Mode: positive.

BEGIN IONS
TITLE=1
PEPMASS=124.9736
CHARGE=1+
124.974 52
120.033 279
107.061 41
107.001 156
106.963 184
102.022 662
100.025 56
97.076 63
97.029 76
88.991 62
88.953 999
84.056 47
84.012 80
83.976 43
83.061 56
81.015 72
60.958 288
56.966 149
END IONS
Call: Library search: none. No formula scored well. Mass differences fit H2O to 106.963, 2 H2O to 88.953, CH2O2 + H2O to 60.958. Retention time: 2.8 min.

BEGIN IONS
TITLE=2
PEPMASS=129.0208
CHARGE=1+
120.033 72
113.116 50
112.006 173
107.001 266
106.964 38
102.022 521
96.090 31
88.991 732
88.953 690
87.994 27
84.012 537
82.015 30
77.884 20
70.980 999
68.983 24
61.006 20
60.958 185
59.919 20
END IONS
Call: Probably not a sample metabolite as such: calcium adduct ion, CaC2H7N3O+. Retention time: 2.8 min.

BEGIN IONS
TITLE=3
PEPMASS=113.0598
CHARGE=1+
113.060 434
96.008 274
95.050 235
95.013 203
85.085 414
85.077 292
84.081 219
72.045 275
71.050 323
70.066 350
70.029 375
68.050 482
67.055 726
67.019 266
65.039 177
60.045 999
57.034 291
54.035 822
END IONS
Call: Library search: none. No formula scored well. Mass differences fit H2O to 95.050, C2H2O to 71.050, CH2O2 to 67.055, C2H6O to 67.019. Fragments with one fitting formula: 95.050 C6H7O+, 72.045 C3H6NO+, 71.050 C4H7O+, 70.029 C3H4NO+, 68.050 C4H6N+, 67.055 C5H7+, 67.019 C4H3O+, 65.039 C5H5+, 57.034 C3H5O+, 54.035 C3H4N+. Retention time: 2.7 min.

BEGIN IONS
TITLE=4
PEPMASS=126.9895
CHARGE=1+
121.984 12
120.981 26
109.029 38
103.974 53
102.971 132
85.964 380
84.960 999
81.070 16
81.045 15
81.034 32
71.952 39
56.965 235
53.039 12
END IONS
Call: Reads as inorganic or metal-containing ion. Retention time: 2.8 min.

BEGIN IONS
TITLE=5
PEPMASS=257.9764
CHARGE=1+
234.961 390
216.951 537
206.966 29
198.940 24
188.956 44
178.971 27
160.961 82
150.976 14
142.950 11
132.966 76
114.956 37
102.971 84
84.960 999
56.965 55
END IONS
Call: Reads as inorganic or metal-containing ion. Retention time: 2.7 min.

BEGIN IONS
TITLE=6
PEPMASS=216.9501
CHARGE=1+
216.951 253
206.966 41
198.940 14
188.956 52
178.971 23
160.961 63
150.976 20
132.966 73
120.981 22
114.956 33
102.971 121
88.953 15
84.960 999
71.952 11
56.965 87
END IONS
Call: Reads as inorganic or metal-containing ion. Retention time: 2.7 min.

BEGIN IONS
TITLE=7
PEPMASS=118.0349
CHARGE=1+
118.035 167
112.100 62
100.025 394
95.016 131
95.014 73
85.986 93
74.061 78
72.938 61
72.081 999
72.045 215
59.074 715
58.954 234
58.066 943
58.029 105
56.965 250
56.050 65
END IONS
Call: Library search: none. No formula scored well. Mass differences fit H2O to 100.025. Retention time: 2.7 min.

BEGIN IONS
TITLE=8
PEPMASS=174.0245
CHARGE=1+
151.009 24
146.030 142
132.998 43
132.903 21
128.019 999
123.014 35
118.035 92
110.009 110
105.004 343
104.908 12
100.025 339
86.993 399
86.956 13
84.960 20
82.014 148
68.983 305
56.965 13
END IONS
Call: Probably not a sample metabolite as such: magnesium adduct ion, MgC4H8NO5+. Retention time: 2.7 min.

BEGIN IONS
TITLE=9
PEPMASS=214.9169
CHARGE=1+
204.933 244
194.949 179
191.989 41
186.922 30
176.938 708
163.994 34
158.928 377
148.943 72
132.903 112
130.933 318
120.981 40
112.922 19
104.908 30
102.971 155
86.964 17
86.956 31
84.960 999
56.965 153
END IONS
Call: Reads as inorganic or metal-containing ion. Retention time: 2.8 min.

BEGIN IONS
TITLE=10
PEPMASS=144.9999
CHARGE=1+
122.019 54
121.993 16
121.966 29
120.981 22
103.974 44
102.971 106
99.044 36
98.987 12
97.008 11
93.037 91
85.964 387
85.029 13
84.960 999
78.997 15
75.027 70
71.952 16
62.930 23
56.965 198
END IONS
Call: Reads as inorganic or metal-containing ion. Retention time: 2.8 min.

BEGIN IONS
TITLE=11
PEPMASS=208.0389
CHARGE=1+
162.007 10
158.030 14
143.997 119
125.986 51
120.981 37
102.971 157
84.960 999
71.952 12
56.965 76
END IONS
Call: Reads as inorganic or metal-containing ion. Retention time: 2.8 min.

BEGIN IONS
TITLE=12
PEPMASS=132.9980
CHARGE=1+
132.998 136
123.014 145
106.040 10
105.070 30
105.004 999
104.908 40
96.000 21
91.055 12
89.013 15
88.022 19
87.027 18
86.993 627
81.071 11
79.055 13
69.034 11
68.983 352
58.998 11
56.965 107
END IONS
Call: Probably not a sample metabolite as such: magnesium adduct ion, MgC2H5O5+. Retention time: 2.8 min.

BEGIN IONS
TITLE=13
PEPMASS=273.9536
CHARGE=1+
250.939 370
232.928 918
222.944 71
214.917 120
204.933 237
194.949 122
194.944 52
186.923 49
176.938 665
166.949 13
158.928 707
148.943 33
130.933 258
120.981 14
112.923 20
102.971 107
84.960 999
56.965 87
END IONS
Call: Reads as inorganic or metal-containing ion. Retention time: 2.8 min.

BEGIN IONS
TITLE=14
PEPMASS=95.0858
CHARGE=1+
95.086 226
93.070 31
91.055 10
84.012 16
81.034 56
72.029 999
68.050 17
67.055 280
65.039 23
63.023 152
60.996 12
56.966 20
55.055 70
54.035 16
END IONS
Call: Best ion formula, uncertain: C7H11+. Much of the strong signal is not assigned to this ion. Retention time: 2.7 min.

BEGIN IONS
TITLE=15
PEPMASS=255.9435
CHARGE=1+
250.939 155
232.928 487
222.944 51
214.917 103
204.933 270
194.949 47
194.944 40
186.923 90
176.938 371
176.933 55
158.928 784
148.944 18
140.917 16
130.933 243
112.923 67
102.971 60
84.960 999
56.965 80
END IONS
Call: Reads as inorganic or metal-containing ion. Retention time: 2.8 min.

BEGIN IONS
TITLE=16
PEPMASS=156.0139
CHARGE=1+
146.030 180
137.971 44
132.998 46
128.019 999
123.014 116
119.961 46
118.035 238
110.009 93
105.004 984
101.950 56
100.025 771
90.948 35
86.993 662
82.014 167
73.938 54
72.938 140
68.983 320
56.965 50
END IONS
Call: Probably not a sample metabolite as such: magnesium adduct ion, MgC4H6NO4+. Retention time: 2.7 min.

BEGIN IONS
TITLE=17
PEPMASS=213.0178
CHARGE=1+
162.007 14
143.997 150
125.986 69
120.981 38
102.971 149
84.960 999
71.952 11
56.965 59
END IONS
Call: Probably not a sample metabolite as such: calcium adduct ion, CaC6H9N2O4+. Retention time: 2.7 min.

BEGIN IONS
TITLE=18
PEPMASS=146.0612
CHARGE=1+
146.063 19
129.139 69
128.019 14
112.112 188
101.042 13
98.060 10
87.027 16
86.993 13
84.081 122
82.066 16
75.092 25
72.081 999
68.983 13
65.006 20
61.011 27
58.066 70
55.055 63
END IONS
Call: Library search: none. No formula scored well. Fragments with one fitting formula: 84.081 C5H10N+, 72.081 C4H10N+. Retention time: 2.7 min.

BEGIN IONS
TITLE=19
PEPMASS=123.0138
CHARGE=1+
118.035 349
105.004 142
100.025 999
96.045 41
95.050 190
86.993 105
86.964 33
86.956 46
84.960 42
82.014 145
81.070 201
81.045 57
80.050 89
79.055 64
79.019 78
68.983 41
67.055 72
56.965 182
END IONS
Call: Probably not a sample metabolite as such: magnesium adduct ion, MgC2H6NO2Na+. A better scan would help confirm this. Retention time: 2.7 min.

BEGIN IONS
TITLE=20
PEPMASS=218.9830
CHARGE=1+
218.984 999 C7H4N2NaO3S+ (precursor)
200.973 264
190.989 391 C6H4N2NaO2S+ (CO lost)
182.962 14
172.978 70
162.994 599 C5H4N2NaOS+ (C2O2 lost)
153.009 145
144.983 148
134.999 549 C4H4N2NaS+ (C3O3 lost)
126.973 21
116.989 211
105.004 17
102.971 10
98.978 67 C3HNOS+•
86.993 24
84.960 102
68.983 19
56.965 15
END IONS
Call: Best ion formula, uncertain: C7H4N2NaO3S+. The call may need more than this one scan. Retention time: 2.7 min.

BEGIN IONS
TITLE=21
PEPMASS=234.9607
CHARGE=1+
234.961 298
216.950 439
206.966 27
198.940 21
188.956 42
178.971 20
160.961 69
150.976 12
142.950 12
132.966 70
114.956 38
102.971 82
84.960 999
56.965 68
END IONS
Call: Reads as inorganic or metal-containing ion. Retention time: 2.8 min.

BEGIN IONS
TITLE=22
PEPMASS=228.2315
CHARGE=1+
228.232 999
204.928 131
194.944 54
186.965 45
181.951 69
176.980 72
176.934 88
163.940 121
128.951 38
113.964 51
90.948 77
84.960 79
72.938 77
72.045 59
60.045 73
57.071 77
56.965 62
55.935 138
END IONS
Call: Best ion formula, uncertain: C14H30NO+. A better scan would help confirm this. Retention time: 2.7 min.

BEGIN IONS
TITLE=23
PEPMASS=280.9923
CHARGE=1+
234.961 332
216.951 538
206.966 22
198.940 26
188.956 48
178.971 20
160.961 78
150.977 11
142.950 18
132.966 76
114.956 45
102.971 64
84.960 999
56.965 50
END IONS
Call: Reads as inorganic or metal-containing ion. Retention time: 2.8 min.

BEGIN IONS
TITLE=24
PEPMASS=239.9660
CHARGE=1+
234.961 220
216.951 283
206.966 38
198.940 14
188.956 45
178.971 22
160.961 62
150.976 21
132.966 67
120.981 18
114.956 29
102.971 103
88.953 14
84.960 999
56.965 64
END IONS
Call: Reads as inorganic or metal-containing ion. Retention time: 2.7 min.

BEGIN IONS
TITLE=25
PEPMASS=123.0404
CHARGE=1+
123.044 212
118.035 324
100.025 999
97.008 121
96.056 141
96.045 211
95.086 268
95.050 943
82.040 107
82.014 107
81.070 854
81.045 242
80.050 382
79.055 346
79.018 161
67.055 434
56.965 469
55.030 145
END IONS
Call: Probably not a sample metabolite as such: magnesium adduct ion, MgC4H7N2O+. A better scan would help confirm this. Retention time: 2.7 min.

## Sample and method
Sample origin: Arabidopsis thaliana
Instrument: Q Exactive
Extract: methanol-water (1:1)
Time: 3 h after wounding
Method: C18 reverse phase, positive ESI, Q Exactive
Treatment: wounding
Genotype: sulfotransferase 2a mutant
Material: leaves
Setting: ambient light
Data set: Athaliana WT mutant 0-6h positive mode
